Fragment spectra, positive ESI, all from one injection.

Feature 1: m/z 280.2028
minor, up to 5%: [96.064]
intermediate, 5 to 20%: [81.070 [C6H9+]; 83.059]
dominant, over 20%: [95.061 [C5H7N2+]; 112.087 [C5H10N3+]; 280.204 [C15H26N3O2+ precursor]]
ID: Best ion formula, uncertain: C15H26N3O2+. This scan alone may not settle the call. Confidence 0.73. Observed at 217 s.

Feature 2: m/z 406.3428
intermediate, 5 to 20%: [83.058; 221.116; 179.069; 139.075 [C8H11O2+]]
dominant, over 20%: [112.087 [C5H10N3+]; 95.060 [C5H7N2+]; 388.333 [C24H42N3O+]; 389.335]
ID: Likely formula C24H43N3O2 ([M+H]+, ion C24H44N3O2+). Confidence 0.71. Observed at 359 s.

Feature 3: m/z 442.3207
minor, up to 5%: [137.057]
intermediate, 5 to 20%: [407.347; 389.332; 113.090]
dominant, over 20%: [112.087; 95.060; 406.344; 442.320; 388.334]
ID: Neutral losses: HCl to 406.344. By mass alone: 112.087 C5H10N3+, 95.060 C5H7N2+. Observed at 378 s.

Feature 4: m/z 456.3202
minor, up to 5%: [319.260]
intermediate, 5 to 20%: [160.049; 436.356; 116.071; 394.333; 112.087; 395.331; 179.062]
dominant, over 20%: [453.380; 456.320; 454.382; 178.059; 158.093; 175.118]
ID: The ion is C25H43N3NaO3+. This ion alone may not settle the call. Some main peaks are unassigned, so the spectrum may be mixed. Observed at 412 s.

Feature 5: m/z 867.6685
minor, up to 5%: [416.325]
intermediate, 5 to 20%: [110.072 [C5H8N3+]]
dominant, over 20%: [434.338 [C25H44N3O3+]; 435.340; 156.077 [C6H10N3O2+]]
ID: Best ion formula, uncertain: C50H87N6O6+. This ion alone may not settle the call. Confidence 0.72. Observed at 412 s.

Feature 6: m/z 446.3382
minor, up to 5%: [170.091; 80.050 [C5H6N+]; 95.086 [C7H11+]; 357.336]
intermediate, 5 to 20%: [95.060 [C5H7N2+]; 403.352; 168.076 [C7H10N3O2+]; 384.338 [C25H42N3+]; 151.087 [C8H11N2O+]; 168.112 [C8H14N3O+]; 123.072; 125.089; 110.074; 109.071]
dominant, over 20%: [124.087 [C6H10N3+]; 402.348 [C25H44N3O+]; 122.071 [C6H8N3+]; 107.061 [C6H7N2+]]
ID: Best ion formula, uncertain: C26H44N3O3+. Confidence 0.80. Observed at 427 s.

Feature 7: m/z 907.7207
intermediate, 5 to 20%: [454.365; 279.269 [C19H35O+]; 439.345; 113.071 [C5H9N2O+]]
dominant, over 20%: [437.338; 159.077 [C6H11N2O3+]; 438.342]
ID: Best ion formula, uncertain: C50H95N6O8+. This ion alone may not settle the call. Confidence 0.70. Observed at 471 s.

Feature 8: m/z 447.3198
minor, up to 5%: [430.295; 123.052; 124.038 [C6H6NO2+]; 118.084; 402.300; 431.296; 300.269 [C21H34N+]; 116.069; 170.063]
intermediate, 5 to 20%: [169.059 [C5H10N2NaO3+]; 151.048 [C5H8N2NaO2+]; 152.031 [C5H7NNaO3+]]
dominant, over 20%: [447.320 [C24H44N2NaO4+ precursor]]
ID: Likely formula C24H44N2O4 ([M+Na]+, ion C24H44N2NaO4+). Class: Carboxylic acids and derivatives. Confidence 0.84. Observed at 476 s.

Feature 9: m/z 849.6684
minor, up to 5%: [148.079; 223.096 [C12H15O4+]]
intermediate, 5 to 20%: [426.341; 279.268 [C19H35O+]; 447.321 [C26H43N2O4+]; 435.306; 408.313; 84.043; 434.309; 131.054; 433.297 [C27H37N4O+]; 102.055 [C4H8NO2+]; 123.040; 133.061 [C4H9N2O3+]]
dominant, over 20%: [130.050 [C5H8NO3+]; 147.077 [C5H11N2O3+]; 425.339 [C27H43N3O+•]; 129.067 [C5H9N2O2+]]
ID: Likely formula C24H44N2O4 ([2M+H]+, ion C48H89N4O8+). This ion alone may not settle the call. Confidence 0.77. Observed at 476 s.

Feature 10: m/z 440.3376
intermediate, 5 to 20%: [145.068]
dominant, over 20%: [144.065 [C6H10NO3+]; 162.076 [C6H12NO4+]; 98.060 [C5H8NO+]; 116.071 [C5H10NO2+]]
ID: A weak lead: FA 19:1 amide of aminoadipate, C25H45NO5, [M+H]+. Confidence 0.63. Observed at 490 s.

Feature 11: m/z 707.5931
minor, up to 5%: [262.261; 123.117 [C9H15+]; 356.307]
intermediate, 5 to 20%: [280.272; 135.117 [C10H15+]; 149.133 [C11H17+]; 109.101 [C8H13+]; 121.101 [C9H13+]; 308.295 [C20H38NO+]; 95.086 [C7H11+]]
dominant, over 20%: [354.301 [C21H40NO3+]; 279.268 [C19H35O+]; 261.257 [C19H33+]; 76.039 [C2H6NO2+]; 355.304]
ID: Best ion formula, uncertain: C42H79N2O6+. This scan alone may not settle the call. Confidence 0.79. Observed at 508 s.

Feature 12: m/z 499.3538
minor, up to 5%: [176.090; 205.083]
intermediate, 5 to 20%: [204.086; 132.044 [C8H6NO+]; 185.072 [C11H9N2O+]; 123.039; 132.081 [C9H10N+]; 186.073; 137.058]
dominant, over 20%: [203.081 [C11H11N2O2+]; 175.087 [C10H11N2O+]; 158.060 [C10H8NO+]; 157.077 [C10H9N2+]; 130.065 [C9H8N+]; 159.093 [C10H11N2+]; 221.093]
ID: Best ion formula, uncertain: C30H47N2O4+. Confidence 0.56. Observed at 523 s.

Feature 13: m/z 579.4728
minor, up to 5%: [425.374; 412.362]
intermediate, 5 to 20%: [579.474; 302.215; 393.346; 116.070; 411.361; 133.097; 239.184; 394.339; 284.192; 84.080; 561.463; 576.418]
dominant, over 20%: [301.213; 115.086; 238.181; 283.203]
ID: By mass alone: 133.097 C5H13N2O2+, 115.086 C5H11N2O+, 84.080 C5H10N+. Observed at 528 s.

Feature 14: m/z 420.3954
minor, up to 5%: [98.098]
intermediate, 5 to 20%: [126.110; 126.091 [C7H12NO+]; 142.135 [C7H16N3+]; 100.076 [C5H10NO+]]
dominant, over 20%: [125.107 [C7H13N2+]; 350.343 [C23H44NO+]; 420.395 [C26H50N3O+ precursor]; 351.346]
ID: Likely formula C26H49N3O ([M+H]+, ion C26H50N3O+). Confidence 0.70. Observed at 531 s.

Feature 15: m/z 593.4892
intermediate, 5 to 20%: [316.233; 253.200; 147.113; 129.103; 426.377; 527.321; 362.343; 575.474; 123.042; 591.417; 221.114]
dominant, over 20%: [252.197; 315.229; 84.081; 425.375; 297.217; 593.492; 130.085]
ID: By mass alone: 147.113 C6H15N2O2+, 84.081 C5H10N+. Possible markers: 84.081 (lysine or pipecolate immonium). Observed at 533 s.

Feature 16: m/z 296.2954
dominant, over 20%: [83.086 [C6H11+]; 97.101 [C7H13+]; 135.116 [C10H15+]; 296.296 [C19H38NO+ precursor]; 95.085 [C7H11+]; 121.102 [C9H13+]; 149.133 [C11H17+]; 107.085 [C8H11+]; 100.075 [C5H10NO+]; 111.080 [C7H11O+]; 109.101 [C8H13+]; 261.258 [C19H33+]; 279.268 [C19H35O+]; 114.091 [C6H12NO+]; 81.070 [C6H9+]; 125.096 [C8H13O+]; 97.065 [C6H9O+]; 93.070 [C7H9+]]
ID: A weak lead: FA 19:1 amide, C19H37NO, [M+H]+. Confidence 0.57. Observed at 535 s.

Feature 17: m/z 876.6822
minor, up to 5%: [123.041; 481.244]
intermediate, 5 to 20%: [481.341 [C30H45N2O3+]; 206.099; 484.361; 437.355; 482.345]
dominant, over 20%: [394.331 [C24H44NO3+]; 205.097 [C11H13N2O2+]; 116.070 [C5H10NO2+]; 188.070 [C11H10NO2+]; 483.357 [C30H47N2O3+]; 395.335; 159.092 [C10H11N2+]]
ID: Best ion formula, uncertain: C54H90N3O6+. This ion alone may not settle the call. Confidence 0.67. Observed at 537 s.

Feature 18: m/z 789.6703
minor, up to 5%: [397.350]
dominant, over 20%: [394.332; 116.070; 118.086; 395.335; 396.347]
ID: By mass alone: 118.086 C5H12NO2+, 116.070 C5H10NO2+. Observed at 539 s.

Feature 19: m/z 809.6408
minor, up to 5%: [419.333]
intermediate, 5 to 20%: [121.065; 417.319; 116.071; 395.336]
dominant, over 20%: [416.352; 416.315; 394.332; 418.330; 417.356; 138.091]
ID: By mass alone: 138.091 C8H12NO+, 121.065 C8H9O+, 116.071 C5H10NO2+. Observed at 540 s.

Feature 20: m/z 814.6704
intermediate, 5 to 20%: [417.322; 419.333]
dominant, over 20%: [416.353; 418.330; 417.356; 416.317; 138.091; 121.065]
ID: By mass alone: 138.091 C8H12NO+, 121.065 C8H9O+. Observed at 540 s.

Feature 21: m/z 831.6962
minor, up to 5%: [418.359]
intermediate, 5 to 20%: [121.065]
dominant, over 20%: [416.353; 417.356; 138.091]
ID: The ion at 416.353 would be the monomer if this is a proton-bound dimer. By mass alone: 138.091 C8H12NO+, 121.065 C8H9O+. Observed at 541 s.

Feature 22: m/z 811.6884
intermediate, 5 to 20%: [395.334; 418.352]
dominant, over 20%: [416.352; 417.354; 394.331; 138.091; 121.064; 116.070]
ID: By mass alone: 138.091 C8H12NO+, 116.070 C5H10NO2+. Observed at 541 s.

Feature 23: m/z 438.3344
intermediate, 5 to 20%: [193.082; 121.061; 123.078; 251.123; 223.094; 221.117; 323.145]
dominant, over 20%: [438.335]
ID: The ion is C27H45NNaO2+. This ion alone may not settle the call. Observed at 541 s.

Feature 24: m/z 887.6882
intermediate, 5 to 20%: [167.090; 445.352]
dominant, over 20%: [166.087 [C9H12NO2+]; 120.081 [C8H10N+]; 444.348 [C28H46NO3+]]
ID: Likely formula C28H45NO3 ([2M+H]+, ion C56H91N2O6+). This ion alone may not settle the call. Confidence 0.71. Observed at 547 s.

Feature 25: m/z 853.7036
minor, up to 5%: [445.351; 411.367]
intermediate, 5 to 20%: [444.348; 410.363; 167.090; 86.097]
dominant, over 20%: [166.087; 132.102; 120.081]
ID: By mass alone: 166.087 C9H12NO2+, 132.102 C6H14NO2+, 120.081 C8H10N+, 86.097 C5H12N+. Possible markers: 120.081 (phenylalanine immonium). Observed at 549 s.

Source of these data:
Mass spectrometer: maXis
Run details: run type: standard; material: synthetic N-acyl amide mixture from C19:1 fatty acid; method: LC-MS/MS positive mode, maXis Q-ToF
Dataset: Synthetic mixtures of acyl amides
Accession: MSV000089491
